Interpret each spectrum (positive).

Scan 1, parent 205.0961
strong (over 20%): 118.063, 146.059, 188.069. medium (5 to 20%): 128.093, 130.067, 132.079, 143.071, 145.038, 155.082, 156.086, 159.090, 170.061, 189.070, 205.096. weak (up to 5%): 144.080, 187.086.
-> Likely Tryptophan, NC(Cc1c[nH]c2ccccc12)C(=O)O (C11H12N2O2, [M+H]+). Estimated probability 0.86. Retention 1.0 min.
Candidates for C11H12N2O2 [M+H]+, with the chance of each: Tryptophan, NC(Cc1c[nH]c2ccccc12)C(=O)O, p=0.86; not listed, p=0.14
Peaks: m/z 205.096 precursor; m/z 188.069 C11H10NO2+; m/z 187.086 C11H11N2O+; m/z 170.061 C11H8NO+; m/z 159.090 C10H11N2+ tryptophan immonium; m/z 146.059 C9H8NO+; m/z 145.038 C8H5N2O+; m/z 144.080 C10H10N+

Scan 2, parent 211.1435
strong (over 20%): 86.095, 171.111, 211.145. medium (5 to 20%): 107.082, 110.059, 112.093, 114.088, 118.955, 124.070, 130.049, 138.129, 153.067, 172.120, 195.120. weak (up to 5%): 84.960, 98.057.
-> Ion C11H19N2O2+, likely [M+H]+ of C11H18N2O2; structure open. Retention 1.0 min.

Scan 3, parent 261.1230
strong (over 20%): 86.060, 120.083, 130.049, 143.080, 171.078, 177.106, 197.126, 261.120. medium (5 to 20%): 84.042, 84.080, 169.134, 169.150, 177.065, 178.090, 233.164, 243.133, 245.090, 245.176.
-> Ion formula C14H17N2O3+; adduct and structure open. This scan alone may not settle the call. Much of the strong signal is not assigned to this ion. Retention 1.3 min.

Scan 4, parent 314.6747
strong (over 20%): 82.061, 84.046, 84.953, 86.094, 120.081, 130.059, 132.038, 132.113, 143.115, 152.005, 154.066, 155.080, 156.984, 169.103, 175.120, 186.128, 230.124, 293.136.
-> No annotation. Retention 1.2 min.

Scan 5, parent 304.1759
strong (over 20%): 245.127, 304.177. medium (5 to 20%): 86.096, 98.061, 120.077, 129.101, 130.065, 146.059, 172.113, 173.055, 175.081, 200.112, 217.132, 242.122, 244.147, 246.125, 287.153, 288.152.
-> [M+H]+ of C15H21N5O2; probably N=C(N)NCCCC1NC(=O)C(Cc2ccccc2)NC1=O or a near isomer. Estimated probability 0.71. Retention 0.9 min.
Candidates for C15H21N5O2 [M+H]+, with the chance of each: N=C(N)NCCCC1NC(=O)C(Cc2ccccc2)NC1=O, p=0.71; not listed, p=0.29
Peaks: m/z 304.177 precursor; m/z 245.127 C14H17N2O2+; m/z 217.132 C13H17N2O+; m/z 172.113 C12H14N+; m/z 130.065 C9H8N+; m/z 129.101 C6H13N2O+; m/z 120.077 C3H10N3O2+; m/z 98.061 C5H8NO+; m/z 86.096 C5H12N+

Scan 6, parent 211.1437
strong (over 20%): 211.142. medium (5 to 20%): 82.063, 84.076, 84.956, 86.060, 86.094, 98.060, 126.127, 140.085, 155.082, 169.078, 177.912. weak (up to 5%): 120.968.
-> Ion C11H19N2O2+, likely [M+H]+ of C11H18N2O2; structure open. Retention 1.1 min.

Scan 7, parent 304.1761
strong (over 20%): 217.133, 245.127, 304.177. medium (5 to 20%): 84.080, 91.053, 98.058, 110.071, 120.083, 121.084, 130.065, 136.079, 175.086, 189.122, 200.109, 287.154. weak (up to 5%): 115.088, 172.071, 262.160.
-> [M+H]+ of C15H21N5O2; a weak lead is N=C(N)NCCCC1NC(=O)C(Cc2ccccc2)NC1=O or something close to it. Estimated probability 0.68. Retention 1.2 min.
Candidates for C15H21N5O2 [M+H]+, with the chance of each: N=C(N)NCCCC1NC(=O)C(Cc2ccccc2)NC1=O, p=0.68; not listed, p=0.32
Peaks: m/z 304.177 precursor; m/z 245.127 C14H17N2O2+; m/z 217.133 C13H17N2O+; m/z 175.086 C10H11N2O+; m/z 130.065 C9H8N+; m/z 110.071 C5H8N3+; m/z 91.053 C7H7+; m/z 84.080 C5H10N+

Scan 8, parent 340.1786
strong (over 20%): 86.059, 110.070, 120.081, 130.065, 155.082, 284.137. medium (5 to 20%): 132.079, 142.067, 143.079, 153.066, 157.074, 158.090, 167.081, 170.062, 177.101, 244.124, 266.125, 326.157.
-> [M+H]+ of C18H21N5O2; a weak lead is Alogliptin, Cn1c(=O)cc(N2CCCC(N)C2)n(Cc2ccccc2C#N)c1=O or something close to it. This scan alone may not settle the call. Estimated probability 0.64. Retention 1.0 min.
Candidates for C18H21N5O2 [M+H]+, with the chance of each: Alogliptin, Cn1c(=O)cc(N2CCCC(N)C2)n(Cc2ccccc2C#N)c1=O, p=0.38; not listed, p=0.62
Peaks: m/z 284.137 C16H18N3O2+; m/z 177.101 C10H13N2O+; m/z 167.081 C8H11N2O2+; m/z 155.082 C7H11N2O2+; m/z 153.066 C7H9N2O2+; m/z 130.065 C9H8N+; m/z 120.081 C8H10N+; m/z 110.070 C5H8N3+

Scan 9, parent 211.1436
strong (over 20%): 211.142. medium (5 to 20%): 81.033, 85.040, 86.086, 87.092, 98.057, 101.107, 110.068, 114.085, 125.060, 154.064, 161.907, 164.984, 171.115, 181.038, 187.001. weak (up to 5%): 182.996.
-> Ion formula C11H19N2O2+; adduct and structure open. This scan alone may not settle the call. Retention 1.0 min.

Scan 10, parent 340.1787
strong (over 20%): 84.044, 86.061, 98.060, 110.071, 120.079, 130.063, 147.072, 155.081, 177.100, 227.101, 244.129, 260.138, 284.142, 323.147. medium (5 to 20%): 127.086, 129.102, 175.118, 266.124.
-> Ion formula probably C18H22N5O2+. This scan alone may not settle the call. Retention 0.9 min.

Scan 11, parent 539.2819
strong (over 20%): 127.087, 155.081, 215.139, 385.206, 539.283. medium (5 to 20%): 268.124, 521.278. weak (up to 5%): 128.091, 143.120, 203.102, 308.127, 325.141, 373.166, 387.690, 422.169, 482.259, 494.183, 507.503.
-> Ion C24H39N6O8+, likely [M+H]+ of C24H38N6O8; structure open. This scan alone may not settle the call. Estimated probability 0.91. Retention 1.3 min.
Candidates for C24H38N6O8 [M+H]+, with the chance of each: CC(C)C(NC(=O)C1CCCN1C(=O)CNC(=O)C1CC(O)CN1C(=O)C1CCCN1C(=O)CN)C(=O)O (in silico), p=0.18; not listed, p=0.82
Peaks: m/z 539.283 precursor; m/z 482.259 C22H36N5O7+; m/z 385.206 C17H29N4O6+; m/z 325.141 C15H21N2O6+; m/z 268.124 C7H18N5O6+; m/z 215.139 C10H19N2O3+; m/z 155.081 C7H11N2O2+; m/z 127.087 C6H11N2O+

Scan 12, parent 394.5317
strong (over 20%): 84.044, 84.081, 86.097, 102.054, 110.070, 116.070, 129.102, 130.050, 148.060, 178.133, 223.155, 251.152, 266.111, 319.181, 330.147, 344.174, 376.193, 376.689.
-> Small ions: 130.050 C5H8NO3+, 116.070 C5H10NO2+, 102.054 C4H8NO2+, 86.097 C5H12N+, 84.081 C5H10N+. Retention 1.3 min.

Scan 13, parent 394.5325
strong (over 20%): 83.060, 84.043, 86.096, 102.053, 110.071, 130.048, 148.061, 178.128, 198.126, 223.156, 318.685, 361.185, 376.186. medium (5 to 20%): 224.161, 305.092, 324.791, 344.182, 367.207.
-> Small ions: 86.096 C5H12N+, 83.060 C4H7N2+. Retention 1.3 min.

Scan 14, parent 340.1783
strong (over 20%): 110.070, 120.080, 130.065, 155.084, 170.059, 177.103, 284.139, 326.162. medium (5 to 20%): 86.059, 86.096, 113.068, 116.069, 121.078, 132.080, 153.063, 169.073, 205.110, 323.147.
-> [M+H]+ of C18H21N5O2; a weak lead is Alogliptin, Cn1c(=O)cc(N2CCCC(N)C2)n(Cc2ccccc2C#N)c1=O or something close to it. This scan alone may not settle the call. Estimated probability 0.56. Retention 1.0 min.
Candidates for C18H21N5O2 [M+H]+, with the chance of each: Alogliptin, Cn1c(=O)cc(N2CCCC(N)C2)n(Cc2ccccc2C#N)c1=O, p=0.33; not listed, p=0.67
Peaks: m/z 326.162 C17H20N5O2+; m/z 284.139 C16H18N3O2+; m/z 177.103 C10H13N2O+; m/z 170.059 C11H8NO+; m/z 169.073 C6H9N4O2+; m/z 155.084 C12H11+; m/z 132.080 C9H10N+; m/z 130.065 C9H8N+; m/z 120.080 C8H10N+; m/z 110.070 C5H8N3+; m/z 86.096 C5H12N+; m/z 86.059 C4H8NO+

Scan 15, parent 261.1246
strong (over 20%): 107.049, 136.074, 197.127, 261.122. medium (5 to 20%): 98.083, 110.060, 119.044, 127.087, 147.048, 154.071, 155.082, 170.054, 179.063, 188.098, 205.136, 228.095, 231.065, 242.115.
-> Ion formula probably C14H17N2O3+. May be an in-source fragment. Retention 1.4 min.

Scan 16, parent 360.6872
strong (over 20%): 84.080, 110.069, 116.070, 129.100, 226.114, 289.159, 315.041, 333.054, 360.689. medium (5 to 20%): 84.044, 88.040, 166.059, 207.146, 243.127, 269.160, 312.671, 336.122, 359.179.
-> Small ions: 116.070 C5H10NO2+, 88.040 C3H6NO2+, 84.080 C5H10N+. Retention 1.5 min.

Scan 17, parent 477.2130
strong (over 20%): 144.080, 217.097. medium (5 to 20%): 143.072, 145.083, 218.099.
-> Ion formula probably C26H29N4O5+. Estimated probability 0.67. Retention 1.4 min.
Peaks: m/z 217.097 C12H13N2O2+; m/z 144.080 C10H10N+

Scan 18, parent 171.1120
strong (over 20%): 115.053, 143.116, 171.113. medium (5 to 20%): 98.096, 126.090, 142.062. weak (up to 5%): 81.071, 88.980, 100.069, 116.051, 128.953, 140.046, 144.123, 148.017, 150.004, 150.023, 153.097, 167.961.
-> Ion formula C8H15N2O2+; adduct and structure open. This scan alone may not settle the call. Retention 0.8 min.

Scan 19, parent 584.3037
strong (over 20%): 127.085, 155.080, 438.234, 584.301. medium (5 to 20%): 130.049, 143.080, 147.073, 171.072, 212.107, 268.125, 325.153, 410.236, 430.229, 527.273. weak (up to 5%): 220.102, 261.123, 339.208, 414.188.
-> Ion C25H42N7O9+, likely [M+H]+ of C25H41N7O9; structure open. This scan alone may not settle the call. Estimated probability 0.75. Retention 1.5 min.
Peaks: m/z 584.301 precursor; m/z 527.273 C24H39N4O9+; m/z 438.234 C20H32N5O6+; m/z 430.229 C18H32N5O7+; m/z 325.153 C16H23NO6+•; m/z 268.125 C7H18N5O6+; m/z 261.123 C14H17N2O3+; m/z 220.102 C6H14N5O4+; m/z 212.107 C14H14NO+; m/z 155.080 C7H11N2O2+; m/z 143.080 C6H11N2O2+; m/z 130.049 C5H8NO3+

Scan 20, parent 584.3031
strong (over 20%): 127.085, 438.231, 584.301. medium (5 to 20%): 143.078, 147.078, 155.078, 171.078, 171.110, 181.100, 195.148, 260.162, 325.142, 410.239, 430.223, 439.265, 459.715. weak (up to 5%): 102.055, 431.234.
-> Ion C25H42N7O9+, likely [M+H]+ of C25H41N7O9; structure open. Class: Polypeptides. This scan alone may not settle the call. Estimated probability 0.90. Retention 1.5 min.
Peaks: m/z 584.301 precursor; m/z 195.148 C11H19N2O+; m/z 181.100 C14H13+; m/z 171.078 C10H9N3+•; m/z 147.078 C8H9N3+•; m/z 102.055 C4H8NO2+

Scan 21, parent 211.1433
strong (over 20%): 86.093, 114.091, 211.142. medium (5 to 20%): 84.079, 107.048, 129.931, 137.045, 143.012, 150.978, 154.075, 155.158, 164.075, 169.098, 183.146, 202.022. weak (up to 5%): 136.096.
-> [M+H]+ of C11H18N2O2; a weak lead is Cyclo(proline-leucine), CC(C)CC1NC(=O)C2CCCN2C1=O or something close to it. Retention 1.1 min.

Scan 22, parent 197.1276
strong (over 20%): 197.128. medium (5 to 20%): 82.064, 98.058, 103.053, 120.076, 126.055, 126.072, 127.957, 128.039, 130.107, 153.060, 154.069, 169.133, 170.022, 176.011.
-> Ion formula C10H17N2O2+; adduct and structure open. This scan alone may not settle the call. Retention 1.1 min.

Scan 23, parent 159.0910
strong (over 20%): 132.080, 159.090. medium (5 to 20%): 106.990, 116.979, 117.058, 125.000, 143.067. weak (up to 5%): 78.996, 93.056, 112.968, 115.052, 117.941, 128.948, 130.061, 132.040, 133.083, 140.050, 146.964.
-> Ion formula probably C10H11N2+. This scan alone may not settle the call. Estimated probability 0.87. Retention 0.9 min.
Candidates for C10H10N2 [M+H]+, with the chance of each: 1,2,3,4-tetrahydropyrrolo[2,3-b]indole, c1ccc2c3c([nH]c2c1)NCC3, p=0.28; 2-(1H-indol-3-yl)ethanimine, N=CCc1c[nH]c2ccccc12, p=0.05; not listed, p=0.67
Peaks: m/z 159.090 precursor; m/z 132.080 C9H10N+; m/z 117.058 C8H7N+•

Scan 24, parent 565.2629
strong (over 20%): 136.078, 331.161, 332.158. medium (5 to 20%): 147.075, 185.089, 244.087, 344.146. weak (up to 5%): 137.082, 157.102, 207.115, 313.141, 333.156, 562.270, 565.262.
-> Ion C25H37N6O9+, likely [M+H]+ of C25H36N6O9; structure open. This scan alone may not settle the call. Estimated probability 0.93. Retention 1.0 min.
Candidates for C25H36N6O9 [M+H]+, with the chance of each: CC(N)C(=O)NC(Cc1ccc(O)cc1)C(=O)N1CCCC1C(=O)NC(CO)C(=O)NCC(=O)NC(C)C(=O)O (in silico), p=0.09; CC(NC(=O)CNC(=O)C(CO)NC(=O)C1CCCN1C(=O)C(C)NC(=O)C(N)Cc1ccc(O)cc1)C(=O)O (in silico), p=0.03; not listed, p=0.88
Peaks: m/z 565.262 precursor; m/z 331.161 C13H23N4O6+; m/z 207.115 C16H15+; m/z 147.075 C5H11N2O3+

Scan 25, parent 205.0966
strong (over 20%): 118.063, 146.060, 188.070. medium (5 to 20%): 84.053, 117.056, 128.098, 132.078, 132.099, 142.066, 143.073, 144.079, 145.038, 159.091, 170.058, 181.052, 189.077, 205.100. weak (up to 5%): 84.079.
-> Likely Tryptophan, NC(Cc1c[nH]c2ccccc12)C(=O)O (C11H12N2O2, [M+H]+). Estimated probability 0.81. Retention 1.0 min.
Candidates for C11H12N2O2 [M+H]+, with the chance of each: Tryptophan, NC(Cc1c[nH]c2ccccc12)C(=O)O, p=0.81; not listed, p=0.19
Peaks: m/z 188.070 C11H10NO2+; m/z 170.058 C11H8NO+; m/z 159.091 C10H11N2+ tryptophan immonium; m/z 146.060 C9H8NO+; m/z 145.038 C8H5N2O+; m/z 144.079 C10H10N+; m/z 142.066 C10H8N+; m/z 117.056 C8H7N+•; m/z 84.079 C5H10N+

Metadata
Species named by the depositors: Homo sapiens
Mass spectrometer: maXis
Preparation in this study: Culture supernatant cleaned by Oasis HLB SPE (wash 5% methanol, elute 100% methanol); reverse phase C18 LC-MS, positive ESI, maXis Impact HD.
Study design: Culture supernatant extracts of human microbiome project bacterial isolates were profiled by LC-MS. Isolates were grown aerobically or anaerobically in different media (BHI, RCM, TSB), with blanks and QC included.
This injection: method: C18 reverse phase, positive ESI, maXis Impact HD; medium: brain heart infusion broth; material: culture supernatant; strain: Acidaminococcus sp. D21; setting: anaerobic; extract: SPE, 100% methanol elution
Title: HMP cultures full set
